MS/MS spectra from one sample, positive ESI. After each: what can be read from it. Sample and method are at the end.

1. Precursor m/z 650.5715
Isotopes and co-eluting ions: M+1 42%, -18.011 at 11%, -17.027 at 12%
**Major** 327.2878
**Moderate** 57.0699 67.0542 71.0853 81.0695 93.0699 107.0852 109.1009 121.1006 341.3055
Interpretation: Best ion formula, uncertain: C40H76NO5+. It comes off at 21.8 min. Energy setting: 30.

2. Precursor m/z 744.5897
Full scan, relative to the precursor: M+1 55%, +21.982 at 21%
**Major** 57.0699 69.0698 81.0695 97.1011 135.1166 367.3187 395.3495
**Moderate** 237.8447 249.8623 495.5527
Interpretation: Best ion formula, uncertain: C42H83NO7P+. It comes off at 21.8 min. Energy setting: 30.

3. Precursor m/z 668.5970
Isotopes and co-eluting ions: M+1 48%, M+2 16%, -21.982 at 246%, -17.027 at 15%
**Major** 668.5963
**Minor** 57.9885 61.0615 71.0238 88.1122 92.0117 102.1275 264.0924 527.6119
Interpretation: Best ion formula, uncertain: C42H79NNaO3+. Another ion of the same compound would help confirm this. It comes off at 21.8 min. Energy setting: 30.

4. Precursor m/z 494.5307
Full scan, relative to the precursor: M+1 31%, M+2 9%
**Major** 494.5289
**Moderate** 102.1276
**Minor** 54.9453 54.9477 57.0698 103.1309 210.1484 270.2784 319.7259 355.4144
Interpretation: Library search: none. No formula scored well. By mass alone: 102.1276 C6H16N+, 57.0698 C4H9+. It comes off at 21.8 min. Energy setting: 30.

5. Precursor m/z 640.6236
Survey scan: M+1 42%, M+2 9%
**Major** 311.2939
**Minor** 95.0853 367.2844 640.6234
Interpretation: Assigned ions: 311.2939 C20H39O2+, 95.0853 C7H11+. Best ion formula, uncertain: C40H82NO4+. It comes off at 21.8 min. Energy setting: 30.

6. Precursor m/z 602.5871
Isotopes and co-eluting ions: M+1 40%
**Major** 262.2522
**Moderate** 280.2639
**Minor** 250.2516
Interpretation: Tentatively the lipid Cer 40:2;O2 (C40H77NO3, [M+H-H2O]+). It comes off at 21.9 min. Energy setting: 30.

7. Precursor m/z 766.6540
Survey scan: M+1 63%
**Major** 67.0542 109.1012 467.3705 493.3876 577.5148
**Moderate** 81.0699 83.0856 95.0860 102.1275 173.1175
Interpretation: The ion is C46H88NO7+. A better scan would help confirm this. It comes off at 22.0 min. Energy setting: 30.

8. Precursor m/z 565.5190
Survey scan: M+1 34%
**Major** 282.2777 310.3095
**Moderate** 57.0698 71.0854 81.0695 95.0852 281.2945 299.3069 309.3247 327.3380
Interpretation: Best ion formula, uncertain: C36H69O4+. This spectrum alone may not be enough to confirm it. Much of the strong signal is not assigned to this ion. It comes off at 22.0 min. Energy setting: 30.

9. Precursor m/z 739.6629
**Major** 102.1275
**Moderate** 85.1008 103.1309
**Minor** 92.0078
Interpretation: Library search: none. No formula scored well. By mass alone: 102.1275 C6H16N+, 85.1008 C6H13+. It comes off at 22.0 min. Energy setting: 30.

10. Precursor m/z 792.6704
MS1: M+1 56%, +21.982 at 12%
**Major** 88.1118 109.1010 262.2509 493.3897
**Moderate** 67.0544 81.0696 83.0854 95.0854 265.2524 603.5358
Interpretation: Best ion formula, uncertain: C48H90NO7+. A better scan would help confirm this. It comes off at 22.0 min. Energy setting: 30.

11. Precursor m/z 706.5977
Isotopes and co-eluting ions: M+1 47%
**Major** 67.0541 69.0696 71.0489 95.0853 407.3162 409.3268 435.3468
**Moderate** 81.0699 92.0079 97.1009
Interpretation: The ion is C43H80NO6+. Class: Glycerolipids. It comes off at 22.0 min. Energy setting: 30.

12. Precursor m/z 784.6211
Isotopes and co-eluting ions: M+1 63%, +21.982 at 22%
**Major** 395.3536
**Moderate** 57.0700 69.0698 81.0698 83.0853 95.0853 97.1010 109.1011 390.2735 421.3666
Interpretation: Probably PE O-40:3, C45H86NO7P, as [M+H]+. It comes off at 22.1 min. Energy setting: 30.

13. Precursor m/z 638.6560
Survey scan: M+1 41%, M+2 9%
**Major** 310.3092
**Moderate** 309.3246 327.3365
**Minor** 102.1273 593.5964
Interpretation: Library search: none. Ranked ion formulas (unconfirmed): C40H84N3O2+ 0.52. It comes off at 22.1 min. Energy setting: 30.

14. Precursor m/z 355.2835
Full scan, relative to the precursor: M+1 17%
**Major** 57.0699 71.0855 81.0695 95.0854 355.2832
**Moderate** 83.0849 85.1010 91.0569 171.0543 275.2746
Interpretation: Best ion formula, uncertain: C21H39O4+. A better scan would help confirm this. It comes off at 22.1 min. Energy setting: 30.

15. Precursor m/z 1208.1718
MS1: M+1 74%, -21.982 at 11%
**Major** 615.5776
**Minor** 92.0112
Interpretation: Best ion formula, uncertain: C76H152N4NaO4+. Another ion of the same compound would help confirm this. Much of the strong signal is not assigned to this ion. It comes off at 22.1 min. Energy setting: 30.

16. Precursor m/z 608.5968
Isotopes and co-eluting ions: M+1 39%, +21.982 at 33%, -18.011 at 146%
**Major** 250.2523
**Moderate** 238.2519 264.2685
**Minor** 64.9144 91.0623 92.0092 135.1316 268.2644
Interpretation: Fragments: 264.2685 C18H34N+, 250.2523 C17H32N+, 238.2519 C16H32N+. Probably Cer 39:1;O2, C39H77NO3, as [M+H]+. It comes off at 22.2 min. Energy setting: 30.

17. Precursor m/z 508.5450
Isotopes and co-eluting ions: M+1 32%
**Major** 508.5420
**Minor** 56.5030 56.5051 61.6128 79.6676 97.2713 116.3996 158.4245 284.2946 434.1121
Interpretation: Best ion formula, uncertain: C34H70NO+. A better scan would help confirm this. It comes off at 22.2 min. Energy setting: 30.

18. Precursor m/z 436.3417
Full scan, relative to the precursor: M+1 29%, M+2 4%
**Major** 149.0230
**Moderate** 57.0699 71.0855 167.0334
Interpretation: Fragments: 167.0334 C8H7O4+, 149.0230 C8H5O3+, 71.0855 C5H11+, 57.0699 C4H9+. C26H46NO4+; most likely C26H42O4 as [M+NH4]+. No structure assigned. It comes off at 22.2 min. Energy setting: 30.
Possible structures for C26H42O4 [M+NH4]+ (probability): Dinonyl phthalate, CCCCCCCCCOC(=O)c1ccccc1C(=O)OCCCCCCCCC (0.11); Octyl decyl phthalate, CCCCCCCCCCOC(=O)c1ccccc1C(=O)OCCCCCCCC (0.05); 1-O-heptyl 2-O-undecyl benzene-1,2-dicarboxylate, CCCCCCCCCCCOC(=O)c1ccccc1C(=O)OCCCCCCC (0.04); bis(2-ethylheptyl) benzene-1,2-dicarboxylate, CCCCCC(CC)COC(=O)c1ccccc1C(=O)OCC(CC)CCCCC (0.03); something else (0.77)

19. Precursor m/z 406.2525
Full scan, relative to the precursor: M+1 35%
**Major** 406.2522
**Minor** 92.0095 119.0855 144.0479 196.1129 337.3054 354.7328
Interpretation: The ion is C30H32N+. A better scan would help confirm this. It comes off at 22.2 min. Energy setting: 30.

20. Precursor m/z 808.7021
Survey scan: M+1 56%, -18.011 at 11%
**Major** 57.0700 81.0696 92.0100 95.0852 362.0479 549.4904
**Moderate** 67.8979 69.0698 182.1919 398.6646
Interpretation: Fragments: 95.0852 C7H11+, 81.0696 C6H9+, 57.0700 C4H9+. Best ion formula, uncertain: C49H94NO7+. It comes off at 22.2 min. Energy setting: 30.

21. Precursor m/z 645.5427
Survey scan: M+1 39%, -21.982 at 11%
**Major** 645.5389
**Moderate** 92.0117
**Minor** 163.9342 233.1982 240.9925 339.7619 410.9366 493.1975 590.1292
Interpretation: The ion is C39H74NaO5+. Another ion of the same compound would help confirm this. It comes off at 22.2 min. Energy setting: 30.

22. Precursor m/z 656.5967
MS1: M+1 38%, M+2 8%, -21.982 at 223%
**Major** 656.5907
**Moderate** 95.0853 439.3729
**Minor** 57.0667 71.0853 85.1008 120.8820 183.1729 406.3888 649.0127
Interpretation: The ion is C41H79NNaO3+. Another ion of the same compound would help confirm this. It comes off at 22.3 min. Energy setting: 30.

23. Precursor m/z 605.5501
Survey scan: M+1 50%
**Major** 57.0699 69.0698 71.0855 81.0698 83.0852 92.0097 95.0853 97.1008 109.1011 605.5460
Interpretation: Best ion formula, uncertain: C39H73O4+. A better scan would help confirm this. It comes off at 22.3 min. Energy setting: 30.

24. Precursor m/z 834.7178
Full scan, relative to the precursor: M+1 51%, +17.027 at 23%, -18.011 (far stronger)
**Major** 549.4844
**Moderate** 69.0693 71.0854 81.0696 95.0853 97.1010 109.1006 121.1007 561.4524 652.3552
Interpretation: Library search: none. No formula scored well. By mass alone: 97.1010 C7H13+, 95.0853 C7H11+, 81.0696 C6H9+. It comes off at 22.3 min. Energy setting: 30.

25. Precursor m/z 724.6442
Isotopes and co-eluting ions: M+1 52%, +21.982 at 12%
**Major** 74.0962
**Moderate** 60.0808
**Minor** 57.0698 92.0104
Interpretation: Best ion formula, uncertain: C44H86NO6+. A better scan would help confirm this. It comes off at 22.3 min. Energy setting: 30.

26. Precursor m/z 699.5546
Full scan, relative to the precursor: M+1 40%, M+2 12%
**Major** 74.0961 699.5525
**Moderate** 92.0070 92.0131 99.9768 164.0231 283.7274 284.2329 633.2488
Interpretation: The ion is C42H76NaO6+. Another ion of the same compound would help confirm this. Much of the strong signal is not assigned to this ion. It comes off at 22.3 min. Energy setting: 30.

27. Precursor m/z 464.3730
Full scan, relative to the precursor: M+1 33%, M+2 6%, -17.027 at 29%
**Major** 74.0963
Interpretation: Best ion formula, uncertain: C28H50NO4+. It comes off at 22.3 min. Energy setting: 30.

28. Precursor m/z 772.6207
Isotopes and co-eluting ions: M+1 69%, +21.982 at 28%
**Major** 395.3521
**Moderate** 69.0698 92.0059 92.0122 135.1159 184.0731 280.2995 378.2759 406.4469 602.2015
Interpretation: Best ion formula, uncertain: C44H87NO7P+. It comes off at 22.4 min. Energy setting: 30.

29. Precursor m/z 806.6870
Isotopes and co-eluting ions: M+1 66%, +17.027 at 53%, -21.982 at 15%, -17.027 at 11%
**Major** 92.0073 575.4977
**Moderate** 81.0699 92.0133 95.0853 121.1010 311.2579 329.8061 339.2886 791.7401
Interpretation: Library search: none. No formula scored well. By mass alone: 121.1010 C9H13+, 95.0853 C7H11+, 81.0699 C6H9+. It comes off at 22.4 min. Energy setting: 30.

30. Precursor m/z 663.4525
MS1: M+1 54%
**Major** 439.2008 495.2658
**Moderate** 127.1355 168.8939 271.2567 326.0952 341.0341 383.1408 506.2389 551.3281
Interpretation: Fragments: 551.3281 C34H48O4P+, 495.2658 C30H40O4P+, 439.2008 C26H32O4P+, 383.1408 C22H24O4P+. [M+H]+ of C42H63O4P; probably Tris(2,4-di-tert-butylphenyl)phosphate, CC(C)(C)c1ccc(OP(=O)(Oc2ccc(C(C)(C)C)cc2C(C)(C)C)Oc2ccc(C(C)(C)C)cc2C(C)(C)C)c(C(C)(C)C)c1 or a near isomer. Class: Organic phosphoric acids and derivatives. It comes off at 22.4 min. Energy setting: 30.
Possible structures for C42H63O4P [M+H]+ (probability): Tris(2,4-di-tert-butylphenyl)phosphate, CC(C)(C)c1ccc(OP(=O)(Oc2ccc(C(C)(C)C)cc2C(C)(C)C)Oc2ccc(C(C)(C)C)cc2C(C)(C)C)c(C(C)(C)C)c1 (0.41); tris(3,5-ditert-butylphenyl) phosphate, CC(C)(C)c1cc(OP(=O)(Oc2cc(C(C)(C)C)cc(C(C)(C)C)c2)Oc2cc(C(C)(C)C)cc(C(C)(C)C)c2)cc(C(C)(C)C)c1 (0.03); something else (0.56)

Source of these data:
Organism: Mus musculus
Instrument: Thermo Q Exactive Orbitrap
Preparation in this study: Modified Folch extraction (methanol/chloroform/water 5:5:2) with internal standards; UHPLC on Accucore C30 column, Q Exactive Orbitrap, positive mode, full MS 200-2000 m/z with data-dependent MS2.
This injection: material: differentiated adipocytes (cultured cells); treatment: odd-chain fatty acid mix (FA 15:0, FA 17:0); time: 96 h; dose: 100 uM; strain: 3T3-L1; genotype: wild type
Data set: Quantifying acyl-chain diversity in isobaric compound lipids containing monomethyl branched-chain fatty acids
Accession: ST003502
